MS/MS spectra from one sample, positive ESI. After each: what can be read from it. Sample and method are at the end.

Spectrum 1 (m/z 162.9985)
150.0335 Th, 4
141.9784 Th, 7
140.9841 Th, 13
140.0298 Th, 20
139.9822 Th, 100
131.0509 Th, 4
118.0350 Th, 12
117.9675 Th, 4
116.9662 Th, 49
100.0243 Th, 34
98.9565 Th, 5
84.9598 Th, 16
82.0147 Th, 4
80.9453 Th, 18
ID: Reads as inorganic or metal-containing ion. A better scan would help confirm this. (p = 0.78). RT 3.2 min.

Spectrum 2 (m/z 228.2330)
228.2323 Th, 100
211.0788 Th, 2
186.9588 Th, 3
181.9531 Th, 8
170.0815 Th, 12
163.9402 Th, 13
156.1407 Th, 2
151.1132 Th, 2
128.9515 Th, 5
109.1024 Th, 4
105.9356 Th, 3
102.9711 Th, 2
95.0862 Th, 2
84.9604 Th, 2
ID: Reads as inorganic or metal-containing ion. (p = 0.80). RT 3.2 min.

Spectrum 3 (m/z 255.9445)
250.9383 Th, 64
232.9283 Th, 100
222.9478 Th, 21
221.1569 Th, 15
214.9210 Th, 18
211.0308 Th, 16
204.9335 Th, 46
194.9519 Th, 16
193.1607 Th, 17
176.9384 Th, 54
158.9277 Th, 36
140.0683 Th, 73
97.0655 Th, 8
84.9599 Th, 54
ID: Reads as inorganic or metal-containing ion. (p = 0.80). RT 3.2 min.

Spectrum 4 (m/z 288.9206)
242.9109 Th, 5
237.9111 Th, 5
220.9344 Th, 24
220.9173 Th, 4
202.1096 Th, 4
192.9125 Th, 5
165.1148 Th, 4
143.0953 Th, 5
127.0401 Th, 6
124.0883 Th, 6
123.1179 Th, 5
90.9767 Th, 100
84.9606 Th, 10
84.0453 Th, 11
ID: Reads as inorganic or metal-containing ion. A better scan would help confirm this. (p = 0.77). RT 3.2 min.

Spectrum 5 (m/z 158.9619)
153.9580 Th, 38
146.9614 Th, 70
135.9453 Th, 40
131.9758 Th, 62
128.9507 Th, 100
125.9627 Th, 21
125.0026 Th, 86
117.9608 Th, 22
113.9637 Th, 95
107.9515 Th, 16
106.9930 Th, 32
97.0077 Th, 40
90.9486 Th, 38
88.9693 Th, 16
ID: Reads as inorganic or metal-containing ion. (p = 0.80). RT 3.2 min.

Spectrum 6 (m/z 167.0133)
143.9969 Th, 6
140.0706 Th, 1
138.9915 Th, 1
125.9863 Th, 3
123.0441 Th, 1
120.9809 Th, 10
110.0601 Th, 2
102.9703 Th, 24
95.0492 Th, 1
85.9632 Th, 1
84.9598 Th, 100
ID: Reads as inorganic or metal-containing ion. (p = 0.80). RT 3.2 min.

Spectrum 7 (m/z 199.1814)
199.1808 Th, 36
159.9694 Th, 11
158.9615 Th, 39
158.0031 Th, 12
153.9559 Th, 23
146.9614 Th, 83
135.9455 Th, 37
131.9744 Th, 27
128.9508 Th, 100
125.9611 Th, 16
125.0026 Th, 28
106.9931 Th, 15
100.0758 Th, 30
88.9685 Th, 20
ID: Best ion formula, uncertain: C11H23N2O+. The call may need more than this one scan. Much of the strong signal is not assigned to this ion. RT 3.2 min.

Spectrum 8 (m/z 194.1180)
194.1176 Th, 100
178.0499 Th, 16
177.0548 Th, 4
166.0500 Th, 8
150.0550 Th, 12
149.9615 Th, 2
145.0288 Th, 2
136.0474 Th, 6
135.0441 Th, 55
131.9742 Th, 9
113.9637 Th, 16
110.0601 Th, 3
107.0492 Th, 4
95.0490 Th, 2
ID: Likely formula C11H15NO2 ([M+H]+, ion C11H16NO2+). (p = 0.74). RT 3.2 min.

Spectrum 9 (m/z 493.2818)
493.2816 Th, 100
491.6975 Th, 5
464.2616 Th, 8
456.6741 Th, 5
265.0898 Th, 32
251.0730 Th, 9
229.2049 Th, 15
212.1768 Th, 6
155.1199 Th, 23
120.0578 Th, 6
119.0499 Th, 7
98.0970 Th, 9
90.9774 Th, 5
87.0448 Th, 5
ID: Composition C28H37N4O4+; not identified further. RT 3.2 min.

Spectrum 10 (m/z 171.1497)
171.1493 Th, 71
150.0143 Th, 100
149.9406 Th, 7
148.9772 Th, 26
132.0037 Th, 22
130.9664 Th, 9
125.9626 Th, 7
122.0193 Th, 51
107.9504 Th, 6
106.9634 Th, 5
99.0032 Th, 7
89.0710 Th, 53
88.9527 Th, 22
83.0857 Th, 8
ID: Best ion formula, uncertain: C9H19N2O+. The call may need more than this one scan. Much of the strong signal is not assigned to this ion. RT 3.2 min.

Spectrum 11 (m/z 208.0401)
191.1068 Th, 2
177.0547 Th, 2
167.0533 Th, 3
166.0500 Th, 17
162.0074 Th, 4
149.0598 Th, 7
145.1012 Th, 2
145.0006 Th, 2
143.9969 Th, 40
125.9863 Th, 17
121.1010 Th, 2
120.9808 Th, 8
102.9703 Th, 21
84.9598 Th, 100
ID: Likely calcium adduct ion: CaC7H10N3O2+. A better scan would help confirm this. (p = 0.78). RT 3.2 min.

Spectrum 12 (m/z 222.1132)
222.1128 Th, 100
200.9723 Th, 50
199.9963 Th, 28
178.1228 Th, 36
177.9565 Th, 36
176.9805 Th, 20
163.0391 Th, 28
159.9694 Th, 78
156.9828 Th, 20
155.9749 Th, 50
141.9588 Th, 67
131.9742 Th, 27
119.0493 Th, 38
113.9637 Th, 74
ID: Composition C12H16NO3+; not identified further. A better scan would help confirm this. Much of the strong signal is not assigned to this ion. RT 3.2 min.

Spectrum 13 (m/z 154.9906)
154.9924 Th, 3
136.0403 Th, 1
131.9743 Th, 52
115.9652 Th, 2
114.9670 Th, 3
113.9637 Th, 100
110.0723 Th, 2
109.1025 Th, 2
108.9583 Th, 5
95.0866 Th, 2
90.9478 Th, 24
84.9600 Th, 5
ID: Reads as inorganic or metal-containing ion. (p = 0.80). RT 3.2 min.

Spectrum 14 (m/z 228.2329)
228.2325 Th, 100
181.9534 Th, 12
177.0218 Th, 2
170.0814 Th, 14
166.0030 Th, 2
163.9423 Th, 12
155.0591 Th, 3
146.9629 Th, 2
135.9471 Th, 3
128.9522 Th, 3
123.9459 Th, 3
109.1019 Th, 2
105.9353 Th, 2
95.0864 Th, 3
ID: Reads as inorganic or metal-containing ion. (p = 0.80). RT 3.3 min.

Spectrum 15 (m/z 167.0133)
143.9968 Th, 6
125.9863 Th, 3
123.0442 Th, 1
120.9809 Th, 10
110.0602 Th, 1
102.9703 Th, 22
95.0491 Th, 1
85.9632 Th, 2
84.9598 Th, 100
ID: Reads as inorganic or metal-containing ion. (p = 0.80). RT 3.3 min.

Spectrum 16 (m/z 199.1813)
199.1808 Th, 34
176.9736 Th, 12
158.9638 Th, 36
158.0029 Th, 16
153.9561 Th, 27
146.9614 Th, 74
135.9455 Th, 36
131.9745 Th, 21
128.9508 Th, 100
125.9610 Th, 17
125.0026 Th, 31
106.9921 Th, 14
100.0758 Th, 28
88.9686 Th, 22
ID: Best ion formula, uncertain: C11H23N2O+. The call may need more than this one scan. Much of the strong signal is not assigned to this ion. RT 3.3 min.

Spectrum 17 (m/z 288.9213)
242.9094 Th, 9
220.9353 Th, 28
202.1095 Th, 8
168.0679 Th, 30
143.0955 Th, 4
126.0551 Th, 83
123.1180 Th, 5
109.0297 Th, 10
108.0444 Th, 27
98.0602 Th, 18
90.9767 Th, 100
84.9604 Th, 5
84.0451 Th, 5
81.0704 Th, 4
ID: Reads as inorganic or metal-containing ion. A better scan would help confirm this. (p = 0.78). RT 3.3 min.

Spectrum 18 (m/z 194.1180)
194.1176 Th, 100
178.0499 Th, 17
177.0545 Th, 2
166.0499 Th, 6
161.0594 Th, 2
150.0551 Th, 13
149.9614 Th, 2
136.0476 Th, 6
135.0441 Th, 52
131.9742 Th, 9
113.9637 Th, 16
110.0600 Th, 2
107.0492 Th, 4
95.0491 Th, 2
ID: Likely formula C11H15NO2 ([M+H]+, ion C11H16NO2+). (p = 0.74). RT 3.3 min.

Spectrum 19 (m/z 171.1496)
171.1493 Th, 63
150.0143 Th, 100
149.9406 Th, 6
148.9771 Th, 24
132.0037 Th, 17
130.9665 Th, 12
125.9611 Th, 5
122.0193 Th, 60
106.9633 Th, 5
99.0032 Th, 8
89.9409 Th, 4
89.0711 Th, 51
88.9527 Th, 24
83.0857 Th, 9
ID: Best ion formula, uncertain: C9H19N2O+. The call may need more than this one scan. Much of the strong signal is not assigned to this ion. RT 3.3 min.

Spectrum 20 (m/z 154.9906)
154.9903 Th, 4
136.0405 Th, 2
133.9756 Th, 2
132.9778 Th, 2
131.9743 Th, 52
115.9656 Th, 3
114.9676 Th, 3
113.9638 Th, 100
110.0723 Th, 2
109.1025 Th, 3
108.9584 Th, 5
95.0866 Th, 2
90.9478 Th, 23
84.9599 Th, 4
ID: Reads as inorganic or metal-containing ion. (p = 0.80). RT 3.4 min.

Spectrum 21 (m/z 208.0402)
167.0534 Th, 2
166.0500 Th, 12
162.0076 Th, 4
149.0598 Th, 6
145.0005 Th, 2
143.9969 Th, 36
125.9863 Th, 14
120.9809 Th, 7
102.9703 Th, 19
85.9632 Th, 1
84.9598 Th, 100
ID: Likely calcium adduct ion: CaC7H10N3O2+. (p = 0.80). RT 3.4 min.

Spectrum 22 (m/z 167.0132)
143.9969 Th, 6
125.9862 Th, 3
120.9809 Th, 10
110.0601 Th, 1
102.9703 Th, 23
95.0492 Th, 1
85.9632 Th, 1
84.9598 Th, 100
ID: Reads as inorganic or metal-containing ion. (p = 0.80). RT 3.4 min.

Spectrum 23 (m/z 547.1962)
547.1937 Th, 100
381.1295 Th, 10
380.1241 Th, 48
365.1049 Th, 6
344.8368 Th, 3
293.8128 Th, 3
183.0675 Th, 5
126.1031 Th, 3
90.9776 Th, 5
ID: Composition C31H31O9+; not identified further. A better scan would help confirm this. RT 3.4 min.

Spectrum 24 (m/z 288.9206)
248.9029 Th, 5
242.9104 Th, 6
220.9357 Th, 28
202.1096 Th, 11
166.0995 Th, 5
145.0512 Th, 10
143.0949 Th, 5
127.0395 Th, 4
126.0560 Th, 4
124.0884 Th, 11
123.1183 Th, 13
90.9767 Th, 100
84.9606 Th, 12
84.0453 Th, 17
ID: Reads as inorganic or metal-containing ion. A better scan would help confirm this. (p = 0.73). RT 3.4 min.

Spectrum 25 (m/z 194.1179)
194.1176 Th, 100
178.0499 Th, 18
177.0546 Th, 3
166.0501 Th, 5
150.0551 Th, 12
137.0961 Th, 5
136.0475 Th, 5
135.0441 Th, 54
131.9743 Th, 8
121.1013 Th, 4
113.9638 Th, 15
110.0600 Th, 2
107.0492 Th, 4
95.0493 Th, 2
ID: Likely formula C11H15NO2 ([M+H]+, ion C11H16NO2+). (p = 0.73). RT 3.4 min.

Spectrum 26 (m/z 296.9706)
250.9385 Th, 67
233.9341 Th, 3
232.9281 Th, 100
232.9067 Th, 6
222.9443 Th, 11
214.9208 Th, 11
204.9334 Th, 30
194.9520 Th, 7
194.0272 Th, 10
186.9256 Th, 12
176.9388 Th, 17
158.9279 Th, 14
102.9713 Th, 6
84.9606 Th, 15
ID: Reads as inorganic or metal-containing ion. (p = 0.80). RT 3.4 min.

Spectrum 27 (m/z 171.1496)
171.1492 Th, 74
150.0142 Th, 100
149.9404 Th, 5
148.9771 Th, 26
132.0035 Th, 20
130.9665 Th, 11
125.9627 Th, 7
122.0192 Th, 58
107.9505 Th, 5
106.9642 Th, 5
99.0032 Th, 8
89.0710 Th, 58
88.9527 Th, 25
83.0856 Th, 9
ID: Best ion formula, uncertain: C9H19N2O+. The call may need more than this one scan. Much of the strong signal is not assigned to this ion. RT 3.4 min.

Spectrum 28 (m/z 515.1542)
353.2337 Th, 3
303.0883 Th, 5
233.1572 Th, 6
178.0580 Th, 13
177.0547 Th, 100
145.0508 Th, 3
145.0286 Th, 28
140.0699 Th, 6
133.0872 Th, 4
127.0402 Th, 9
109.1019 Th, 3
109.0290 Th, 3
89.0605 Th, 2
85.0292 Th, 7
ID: Best ion formula, uncertain: C26H27O11+. A better scan would help confirm this. (p = 0.61). RT 3.4 min.

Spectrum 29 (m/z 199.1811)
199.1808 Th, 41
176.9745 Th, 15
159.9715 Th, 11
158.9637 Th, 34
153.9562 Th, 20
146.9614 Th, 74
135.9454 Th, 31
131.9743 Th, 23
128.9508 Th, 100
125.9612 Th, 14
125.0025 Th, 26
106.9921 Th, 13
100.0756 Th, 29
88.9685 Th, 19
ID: Best ion formula, uncertain: C11H23N2O+. The call may need more than this one scan. Much of the strong signal is not assigned to this ion. RT 3.4 min.

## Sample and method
Sample origin: Zea mays
MS platform: Q-Exactive
Preparation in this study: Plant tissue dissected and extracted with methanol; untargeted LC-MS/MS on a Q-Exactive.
Treatment: untreated control
Material: corn plant tissue
Extract: methanol
Project: Corn-Bacillus Interaction V
Tags: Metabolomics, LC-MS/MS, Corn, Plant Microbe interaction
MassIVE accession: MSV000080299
